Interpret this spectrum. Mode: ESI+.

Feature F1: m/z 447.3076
81.0700:1[C6H9+] 95.0853:3[C7H11+] 107.0857:2[C8H11+] 109.1010:2[C8H13+] 119.0852:2[C9H11+] 121.1009:1[C9H13+] 303.2304:1 369.2404:18 389.2999:1 397.2714:4 401.2670:3[C23H38NaO4+ (loss of C2H6O)] 415.2804:6[C24H40NaO4+ (loss of CH4O)] 429.2973:15[C25H42NaO4+ (loss of H2O)] 447.3072:100[C25H44NaO5+ precursor]
Assignment: Likely formula C25H44O5 ([M+Na]+, ion C25H44NaO5+). Confidence 0.85. RT = 828 s

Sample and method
Sample origin: Solanum lycopersicum
Acquired on: Q Exactive
Study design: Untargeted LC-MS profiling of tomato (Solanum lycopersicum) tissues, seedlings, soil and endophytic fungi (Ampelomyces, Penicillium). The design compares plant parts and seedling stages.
Time: 24h
Extract: methanol-water (1:1)
Method: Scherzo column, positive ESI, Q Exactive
Material: Seedling
Dataset: Tomato Endophyte Positive Mode
Repository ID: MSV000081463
